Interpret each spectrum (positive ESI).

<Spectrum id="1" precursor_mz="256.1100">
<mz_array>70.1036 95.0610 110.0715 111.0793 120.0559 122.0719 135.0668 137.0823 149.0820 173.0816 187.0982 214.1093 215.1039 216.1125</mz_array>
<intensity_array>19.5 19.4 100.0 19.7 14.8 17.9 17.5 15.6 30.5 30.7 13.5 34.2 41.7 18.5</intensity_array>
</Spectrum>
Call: Probably not a sample metabolite as such: magnesium adduct ion, MgC18H16+. Retention time: 724 s.

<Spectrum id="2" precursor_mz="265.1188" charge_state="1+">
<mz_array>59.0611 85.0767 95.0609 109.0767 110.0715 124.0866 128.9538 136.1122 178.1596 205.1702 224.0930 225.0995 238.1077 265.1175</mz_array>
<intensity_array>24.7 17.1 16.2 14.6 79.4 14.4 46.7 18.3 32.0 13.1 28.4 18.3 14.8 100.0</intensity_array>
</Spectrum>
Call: Best ion formula, uncertain: C13H17N2O4+. This scan alone may not settle the call. Retention time: 723 s.

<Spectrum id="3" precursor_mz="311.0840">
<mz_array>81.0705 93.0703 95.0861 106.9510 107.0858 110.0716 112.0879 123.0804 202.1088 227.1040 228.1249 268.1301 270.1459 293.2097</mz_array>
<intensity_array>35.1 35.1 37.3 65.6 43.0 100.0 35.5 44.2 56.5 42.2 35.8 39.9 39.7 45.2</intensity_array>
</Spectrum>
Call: Small ions: 107.0858 C8H11+, 95.0861 C7H11+, 93.0703 C7H9+, 81.0705 C6H9+. Retention time: 724 s.

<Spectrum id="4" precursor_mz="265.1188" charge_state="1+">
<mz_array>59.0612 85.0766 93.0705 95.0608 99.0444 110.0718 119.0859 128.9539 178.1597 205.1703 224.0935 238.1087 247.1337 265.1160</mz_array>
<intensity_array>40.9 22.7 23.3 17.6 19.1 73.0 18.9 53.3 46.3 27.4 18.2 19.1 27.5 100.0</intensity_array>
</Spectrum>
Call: Best ion formula, uncertain: C13H17N2O4+. This scan alone may not settle the call. Retention time: 724 s.
Peaks: m/z 59.0612 C2H7N2+ | m/z 85.0766 C4H9N2+ | m/z 93.0705 C7H9+ | m/z 95.0608 C5H7N2+ | m/z 99.0444 C5H7O2+ | m/z 119.0859 C9H11+ | m/z 224.0935 C11H14NO4+ (loss of C2H3N) | m/z 238.1087 C12H16NO4+ (loss of HCN) | m/z 265.1160 C13H17N2O4+ (precursor)

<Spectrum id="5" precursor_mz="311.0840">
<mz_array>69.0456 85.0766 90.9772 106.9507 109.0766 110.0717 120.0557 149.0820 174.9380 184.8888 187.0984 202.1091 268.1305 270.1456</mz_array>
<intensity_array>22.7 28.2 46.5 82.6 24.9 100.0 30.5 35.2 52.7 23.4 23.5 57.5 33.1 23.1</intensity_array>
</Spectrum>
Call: Small ions: 109.0766 C6H9N2+, 85.0766 C4H9N2+, 69.0456 C3H5N2+. Retention time: 724 s.

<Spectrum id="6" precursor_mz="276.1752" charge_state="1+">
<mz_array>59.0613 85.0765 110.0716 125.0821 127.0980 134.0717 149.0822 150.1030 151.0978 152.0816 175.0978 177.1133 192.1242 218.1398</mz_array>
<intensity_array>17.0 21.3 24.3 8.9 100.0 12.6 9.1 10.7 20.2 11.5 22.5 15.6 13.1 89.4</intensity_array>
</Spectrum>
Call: Small ions: 85.0765 C4H9N2+, 59.0613 C2H7N2+. Retention time: 724 s.

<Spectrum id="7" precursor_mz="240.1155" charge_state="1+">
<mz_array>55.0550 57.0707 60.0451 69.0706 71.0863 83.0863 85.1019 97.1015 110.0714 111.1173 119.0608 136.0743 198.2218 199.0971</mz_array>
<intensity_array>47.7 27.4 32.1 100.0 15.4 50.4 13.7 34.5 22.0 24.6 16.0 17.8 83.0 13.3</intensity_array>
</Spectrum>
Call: Small ions: 111.1173 C8H15+, 97.1015 C7H13+, 85.1019 C6H13+, 83.0863 C6H11+, 71.0863 C5H11+, 69.0706 C5H9+, 60.0451 C2H6NO+, 57.0707 C4H9+, 55.0550 C4H7+. Retention time: 723 s.

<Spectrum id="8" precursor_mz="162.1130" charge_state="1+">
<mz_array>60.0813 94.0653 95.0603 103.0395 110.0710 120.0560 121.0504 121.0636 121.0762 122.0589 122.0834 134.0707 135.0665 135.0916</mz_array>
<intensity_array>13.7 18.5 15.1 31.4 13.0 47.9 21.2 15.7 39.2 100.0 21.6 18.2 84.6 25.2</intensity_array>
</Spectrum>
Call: Composition C7H16NO3+; not identified further. This scan alone may not settle the call. Retention time: 723 s.

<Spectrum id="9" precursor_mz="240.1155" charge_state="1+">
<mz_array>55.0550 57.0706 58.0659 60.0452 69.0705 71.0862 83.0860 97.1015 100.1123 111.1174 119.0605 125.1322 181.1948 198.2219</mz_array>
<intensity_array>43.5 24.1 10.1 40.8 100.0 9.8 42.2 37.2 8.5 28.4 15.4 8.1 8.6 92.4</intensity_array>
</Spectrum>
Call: Ion C13H19ClNO+, likely [M+H]+ of C13H18ClNO; structure open. This scan alone may not settle the call. Retention time: 725 s.
Peaks: m/z 55.0550 C4H7+ | m/z 57.0706 C4H9+ | m/z 58.0659 C3H8N+ | m/z 60.0452 C2H6NO+ | m/z 69.0705 C5H9+ | m/z 71.0862 C5H11+ | m/z 83.0860 C6H11+ | m/z 97.1015 C7H13+ | m/z 100.1123 C6H14N+ | m/z 111.1174 C8H15+ | m/z 125.1322 C9H17+

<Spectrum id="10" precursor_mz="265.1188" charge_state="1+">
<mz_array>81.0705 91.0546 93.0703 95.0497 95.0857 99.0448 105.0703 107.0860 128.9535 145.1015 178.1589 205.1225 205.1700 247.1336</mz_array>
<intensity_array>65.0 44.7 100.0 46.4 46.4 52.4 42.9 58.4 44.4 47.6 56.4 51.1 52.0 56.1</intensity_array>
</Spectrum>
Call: Best ion formula, uncertain: C13H17N2O4+. This scan alone may not settle the call. Retention time: 725 s.
Peaks: m/z 81.0705 C6H9+ | m/z 91.0546 C7H7+ | m/z 93.0703 C7H9+ | m/z 95.0497 C6H7O+ | m/z 95.0857 C7H11+ | m/z 99.0448 C5H7O2+ | m/z 105.0703 C8H9+ | m/z 107.0860 C8H11+ | m/z 145.1015 C11H13+

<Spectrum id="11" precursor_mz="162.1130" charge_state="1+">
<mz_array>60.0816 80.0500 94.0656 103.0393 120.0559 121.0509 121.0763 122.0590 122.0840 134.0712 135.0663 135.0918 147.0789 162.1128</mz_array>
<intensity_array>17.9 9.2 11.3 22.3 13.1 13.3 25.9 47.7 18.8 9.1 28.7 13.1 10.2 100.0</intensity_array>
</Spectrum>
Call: Composition C7H16NO3+; not identified further. This scan alone may not settle the call. Retention time: 724 s.

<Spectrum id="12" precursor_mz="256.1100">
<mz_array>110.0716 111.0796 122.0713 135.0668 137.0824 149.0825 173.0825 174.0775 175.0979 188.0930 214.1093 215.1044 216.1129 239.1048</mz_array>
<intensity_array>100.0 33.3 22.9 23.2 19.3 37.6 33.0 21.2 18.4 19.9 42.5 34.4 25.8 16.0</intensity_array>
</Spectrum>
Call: Probably not a sample metabolite as such: magnesium adduct ion, MgC18H16+. Retention time: 723 s.

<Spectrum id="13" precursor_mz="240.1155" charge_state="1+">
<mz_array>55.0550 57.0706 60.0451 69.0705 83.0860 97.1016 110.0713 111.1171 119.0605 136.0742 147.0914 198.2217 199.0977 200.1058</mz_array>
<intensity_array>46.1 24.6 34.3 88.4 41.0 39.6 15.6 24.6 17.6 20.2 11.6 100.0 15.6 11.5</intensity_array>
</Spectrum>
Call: Small ions: 147.0914 C9H11N2+, 119.0605 C7H7N2+, 111.1171 C8H15+, 97.1016 C7H13+, 83.0860 C6H11+, 69.0705 C5H9+, 60.0451 C2H6NO+, 57.0706 C4H9+, 55.0550 C4H7+. Retention time: 725 s.

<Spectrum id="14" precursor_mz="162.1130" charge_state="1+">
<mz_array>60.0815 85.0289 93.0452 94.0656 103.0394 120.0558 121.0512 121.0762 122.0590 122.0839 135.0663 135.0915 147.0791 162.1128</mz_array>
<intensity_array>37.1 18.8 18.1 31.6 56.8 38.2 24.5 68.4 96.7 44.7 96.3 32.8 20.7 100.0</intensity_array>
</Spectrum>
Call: Composition C7H16NO3+; not identified further. This scan alone may not settle the call. Retention time: 724 s.

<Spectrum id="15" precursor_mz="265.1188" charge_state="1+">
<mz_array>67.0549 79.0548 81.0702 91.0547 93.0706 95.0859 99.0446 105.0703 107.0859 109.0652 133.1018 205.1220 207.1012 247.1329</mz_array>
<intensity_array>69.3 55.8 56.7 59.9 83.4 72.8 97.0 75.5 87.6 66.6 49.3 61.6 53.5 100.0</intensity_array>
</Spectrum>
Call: Best ion formula, uncertain: C13H17N2O4+. This scan alone may not settle the call. Retention time: 725 s.
Peaks: m/z 67.0549 C5H7+ | m/z 79.0548 C6H7+ | m/z 81.0702 C6H9+ | m/z 91.0547 C7H7+ | m/z 93.0706 C7H9+ | m/z 95.0859 C7H11+ | m/z 99.0446 C5H7O2+ | m/z 105.0703 C8H9+ | m/z 107.0859 C8H11+ | m/z 109.0652 C7H9O+ | m/z 133.1018 C10H13+ | m/z 207.1012 C12H15O3+ (loss of CH2N2O)

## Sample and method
Source given for the study: chemicals
Instrument: Q Exactive Plus
Time: 45 min
Setting: Metal surface
Dose: 10 uM
Material: carnitine
Dataset: Swabbing Project Massive Documents data
